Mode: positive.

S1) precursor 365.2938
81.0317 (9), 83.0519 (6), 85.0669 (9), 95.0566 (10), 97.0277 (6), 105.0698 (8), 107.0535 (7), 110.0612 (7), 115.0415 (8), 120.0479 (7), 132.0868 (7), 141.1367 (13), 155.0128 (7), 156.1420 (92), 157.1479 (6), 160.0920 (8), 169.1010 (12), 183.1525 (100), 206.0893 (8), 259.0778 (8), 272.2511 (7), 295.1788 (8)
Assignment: Composition C20H37N4O2+; not identified further. A better scan would help confirm this. Much of the strong signal is not assigned to this ion. Eluted at 2.7 min.

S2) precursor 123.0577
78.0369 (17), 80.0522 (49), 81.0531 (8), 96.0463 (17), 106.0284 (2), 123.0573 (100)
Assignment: Losses from the precursor: HCN to 96.0463, HNCO to 80.0522, CH3NO to 78.0369. Eluted at 2.7 min.

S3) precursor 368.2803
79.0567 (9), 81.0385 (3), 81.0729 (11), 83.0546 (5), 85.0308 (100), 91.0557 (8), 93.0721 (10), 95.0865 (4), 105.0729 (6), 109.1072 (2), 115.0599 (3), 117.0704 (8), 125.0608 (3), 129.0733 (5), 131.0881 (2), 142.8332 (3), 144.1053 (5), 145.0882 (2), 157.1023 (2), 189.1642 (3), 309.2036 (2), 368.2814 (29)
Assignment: Composition C21H38NO4+; not identified further. A better scan would help confirm this. Much of the strong signal is not assigned to this ion. Eluted at 3.0 min.

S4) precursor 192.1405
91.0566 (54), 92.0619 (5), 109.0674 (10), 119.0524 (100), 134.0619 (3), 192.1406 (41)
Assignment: Tentative composition C12H18NO+. A better scan would help confirm this. Much of the strong signal is not assigned to this ion. Eluted at 2.9 min.

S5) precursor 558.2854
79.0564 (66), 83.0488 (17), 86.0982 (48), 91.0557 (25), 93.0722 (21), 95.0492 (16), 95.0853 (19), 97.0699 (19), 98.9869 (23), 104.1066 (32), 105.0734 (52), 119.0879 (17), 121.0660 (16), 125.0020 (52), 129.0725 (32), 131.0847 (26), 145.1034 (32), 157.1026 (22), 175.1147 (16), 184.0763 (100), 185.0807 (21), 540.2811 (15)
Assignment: Fragments with one fitting formula: 104.1066 C5H14NO+. Eluted at 2.9 min.

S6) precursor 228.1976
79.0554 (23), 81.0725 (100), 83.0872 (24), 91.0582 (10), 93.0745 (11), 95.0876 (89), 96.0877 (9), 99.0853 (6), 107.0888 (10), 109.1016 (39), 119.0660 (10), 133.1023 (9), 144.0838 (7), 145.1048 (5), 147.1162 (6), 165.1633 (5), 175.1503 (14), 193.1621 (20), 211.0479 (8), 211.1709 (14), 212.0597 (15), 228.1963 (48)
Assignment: Tentative composition C13H26NO2+. Much of the strong signal is not assigned to this ion. Eluted at 3.0 min.

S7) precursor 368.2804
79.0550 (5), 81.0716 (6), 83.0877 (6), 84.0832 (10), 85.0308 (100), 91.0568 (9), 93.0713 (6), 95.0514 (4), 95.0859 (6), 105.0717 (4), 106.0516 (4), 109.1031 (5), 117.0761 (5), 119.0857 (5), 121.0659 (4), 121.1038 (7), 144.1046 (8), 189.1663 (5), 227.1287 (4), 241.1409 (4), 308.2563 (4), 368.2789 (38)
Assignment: Composition C21H38NO4+; not identified further. A better scan would help confirm this. Much of the strong signal is not assigned to this ion. Eluted at 3.0 min.

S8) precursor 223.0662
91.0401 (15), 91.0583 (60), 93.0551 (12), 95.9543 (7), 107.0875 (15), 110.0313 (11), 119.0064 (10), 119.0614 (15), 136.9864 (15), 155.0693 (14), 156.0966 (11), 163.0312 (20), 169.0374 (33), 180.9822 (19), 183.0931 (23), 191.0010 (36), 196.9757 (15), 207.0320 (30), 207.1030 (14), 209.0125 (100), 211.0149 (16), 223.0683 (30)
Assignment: Tentative composition C9H19S3+. A better scan would help confirm this. Much of the strong signal is not assigned to this ion. Eluted at 3.0 min.

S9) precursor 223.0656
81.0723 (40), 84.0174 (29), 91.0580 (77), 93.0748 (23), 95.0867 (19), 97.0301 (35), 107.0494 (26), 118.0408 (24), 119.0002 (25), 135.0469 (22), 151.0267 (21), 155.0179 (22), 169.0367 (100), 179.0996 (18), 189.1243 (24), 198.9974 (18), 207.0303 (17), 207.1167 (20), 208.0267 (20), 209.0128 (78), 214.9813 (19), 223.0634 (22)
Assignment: Tentative composition C9H19S3+. A better scan would help confirm this. Much of the strong signal is not assigned to this ion. Eluted at 3.0 min.

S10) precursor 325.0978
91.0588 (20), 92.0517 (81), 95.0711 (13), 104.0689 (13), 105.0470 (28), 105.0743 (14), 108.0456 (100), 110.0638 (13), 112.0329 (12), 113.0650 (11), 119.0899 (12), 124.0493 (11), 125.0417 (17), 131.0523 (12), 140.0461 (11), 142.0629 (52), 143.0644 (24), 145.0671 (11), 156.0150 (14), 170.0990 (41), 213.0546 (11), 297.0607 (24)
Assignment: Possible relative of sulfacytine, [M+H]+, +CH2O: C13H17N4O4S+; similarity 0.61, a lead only. Formula candidates: C13H17N4O4S+ 0.08. Eluted at 2.8 min.

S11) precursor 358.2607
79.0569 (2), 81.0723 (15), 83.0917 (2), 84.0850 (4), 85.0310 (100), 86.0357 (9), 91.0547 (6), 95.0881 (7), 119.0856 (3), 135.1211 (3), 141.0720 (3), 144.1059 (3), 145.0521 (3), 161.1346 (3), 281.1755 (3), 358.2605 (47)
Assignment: Tentative composition C19H36NO5+. A better scan would help confirm this. Much of the strong signal is not assigned to this ion. Eluted at 2.7 min.

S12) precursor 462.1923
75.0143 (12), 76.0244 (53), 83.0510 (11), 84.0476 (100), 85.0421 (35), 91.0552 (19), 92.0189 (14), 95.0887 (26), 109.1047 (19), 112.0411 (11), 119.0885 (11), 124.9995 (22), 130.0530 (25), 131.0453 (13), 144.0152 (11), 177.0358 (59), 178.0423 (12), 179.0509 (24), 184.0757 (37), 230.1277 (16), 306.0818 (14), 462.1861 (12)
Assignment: Fragments with one fitting formula: 91.0552 C7H7+. Eluted at 2.6 min.

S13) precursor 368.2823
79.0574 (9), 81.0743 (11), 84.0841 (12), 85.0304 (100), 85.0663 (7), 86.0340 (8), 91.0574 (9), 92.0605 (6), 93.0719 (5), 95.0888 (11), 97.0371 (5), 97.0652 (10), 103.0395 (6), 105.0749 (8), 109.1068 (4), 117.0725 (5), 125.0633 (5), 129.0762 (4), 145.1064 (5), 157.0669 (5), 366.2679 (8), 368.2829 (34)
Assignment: Tentative composition C21H38NO4+. Much of the strong signal is not assigned to this ion. Eluted at 3.0 min.

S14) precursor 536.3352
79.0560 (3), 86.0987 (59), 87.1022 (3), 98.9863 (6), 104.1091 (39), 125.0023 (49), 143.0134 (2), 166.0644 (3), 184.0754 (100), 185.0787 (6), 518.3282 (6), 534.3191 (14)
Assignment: Likely formula C26H50NO8P ([M+H]+, ion C26H51NO8P+). Likely class: Glycerophospholipids. Eluted at 3.0 min.
Peak formulas, by exact mass: 518.3282 C26H49NO7P+ (loss of H2O)

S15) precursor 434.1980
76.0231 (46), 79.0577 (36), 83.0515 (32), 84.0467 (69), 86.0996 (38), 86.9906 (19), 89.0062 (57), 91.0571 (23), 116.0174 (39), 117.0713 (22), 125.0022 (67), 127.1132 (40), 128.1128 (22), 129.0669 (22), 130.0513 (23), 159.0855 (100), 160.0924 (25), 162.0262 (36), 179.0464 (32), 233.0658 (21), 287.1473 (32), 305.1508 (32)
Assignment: Likely formula C18H31N3O7S ([M+H]+, ion C18H32N3O7S+). Likely class: Carboxylic acids and derivatives. A better scan would help confirm this. Eluted at 2.6 min.
Peak formulas, by exact mass: 287.1473 C14H23O6+; 233.0658 C9H13O7+; 179.0464 C8H7N2O3+; 159.0855 C8H15OS+; 130.0513 C5H8NO3+; 129.0669 C5H9N2O2+; 127.1132 C8H15O+; 117.0713 C9H9+; 116.0174 C4H6NOS+; 91.0571 C4H11S+; 89.0062 C3H5OS+; 86.9906 C3H3OS+; 76.0231 C2H6NS+
Chance of each structure for C18H31N3O7S [M+H]+: CCCCCC(=O)CCSCC(NC(=O)CCC(N)C(=O)O)C(=O)NCC(=O)O (in silico), p=13%; CCCCCC(CC=O)SCC(NC(=O)CCC(N)C(=O)O)C(=O)NCC(=O)O, p=10%; other, p=77%

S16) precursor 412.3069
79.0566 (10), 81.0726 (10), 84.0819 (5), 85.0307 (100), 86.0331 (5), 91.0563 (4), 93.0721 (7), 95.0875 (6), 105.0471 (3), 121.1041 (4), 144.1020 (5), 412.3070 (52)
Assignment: Composition C23H42NO5+; not identified further. A better scan would help confirm this. Much of the strong signal is not assigned to this ion. Eluted at 3.0 min.

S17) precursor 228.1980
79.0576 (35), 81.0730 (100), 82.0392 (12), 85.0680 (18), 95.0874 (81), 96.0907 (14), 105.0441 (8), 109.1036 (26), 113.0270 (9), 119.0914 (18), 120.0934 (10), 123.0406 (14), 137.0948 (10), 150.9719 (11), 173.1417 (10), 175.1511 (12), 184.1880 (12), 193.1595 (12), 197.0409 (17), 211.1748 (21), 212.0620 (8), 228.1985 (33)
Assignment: Composition C13H26NO2+; not identified further. A better scan would help confirm this. Much of the strong signal is not assigned to this ion. Eluted at 3.0 min.

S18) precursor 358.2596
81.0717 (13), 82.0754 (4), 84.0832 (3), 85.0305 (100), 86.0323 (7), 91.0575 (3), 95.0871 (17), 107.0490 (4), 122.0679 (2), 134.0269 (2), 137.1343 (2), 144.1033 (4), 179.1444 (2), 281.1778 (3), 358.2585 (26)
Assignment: Composition C19H36NO5+; not identified further. A better scan would help confirm this. Much of the strong signal is not assigned to this ion. Eluted at 2.8 min.

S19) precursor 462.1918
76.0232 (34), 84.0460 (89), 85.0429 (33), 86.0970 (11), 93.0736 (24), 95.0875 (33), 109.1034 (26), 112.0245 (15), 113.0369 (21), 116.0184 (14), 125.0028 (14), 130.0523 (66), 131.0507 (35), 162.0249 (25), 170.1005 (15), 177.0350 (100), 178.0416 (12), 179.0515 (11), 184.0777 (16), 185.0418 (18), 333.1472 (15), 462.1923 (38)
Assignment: Likely formula C19H31N3O8S ([M+H]+, ion C19H32N3O8S+). Likely class: Carboxylic acids and derivatives. Eluted at 2.6 min.
Peak formulas, by exact mass: 462.1923 precursor; 333.1472 C14H25N2O5S+; 170.1005 C9H16NS+; 112.0245 CH6NO5+; 86.0970 C5H12N+; 84.0460 C4H6NO+; 76.0232 C2H6NS+
Chance of each structure for C19H31N3O8S [M+H]+: CCCCCC1OC(=O)CC1SCC(NC(=O)CCC(N)C(=O)O)C(=O)NCC(=O)O (in silico), p=8%; CCCCC=CC(CC(=O)O)SCC(NC(=O)CCC(N)C(=O)O)C(=O)NCC(=O)O (in silico), p=3%; other, p=89%

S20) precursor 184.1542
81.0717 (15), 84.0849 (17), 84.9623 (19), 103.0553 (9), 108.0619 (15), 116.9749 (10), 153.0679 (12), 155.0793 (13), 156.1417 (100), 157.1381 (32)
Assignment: Reads as inorganic or metal-containing ion. A better scan would help confirm this. Eluted at 2.8 min.

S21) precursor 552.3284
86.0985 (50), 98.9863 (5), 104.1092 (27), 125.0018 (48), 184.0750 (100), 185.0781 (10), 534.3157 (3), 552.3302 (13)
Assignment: Tentatively the lipid PC 18:1;O (C26H50NO9P, [M+H]+). Eluted at 2.8 min.

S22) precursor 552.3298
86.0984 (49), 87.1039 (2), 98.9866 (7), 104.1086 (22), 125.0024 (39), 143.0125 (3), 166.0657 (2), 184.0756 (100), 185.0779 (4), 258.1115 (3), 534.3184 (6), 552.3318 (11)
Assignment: Tentatively the lipid PC 18:1;O (C26H50NO9P, [M+H]+). Eluted at 2.8 min.
Peak formulas, by exact mass: 552.3318 precursor; 534.3184 C26H49NO8P+ (loss of H2O); 184.0756 C12H10NO+; 104.1086 C5H14NO+

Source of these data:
Sample origin: Mus musculus
Instrument: maXis
Health: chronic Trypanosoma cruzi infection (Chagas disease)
Material: heart tissue
Title: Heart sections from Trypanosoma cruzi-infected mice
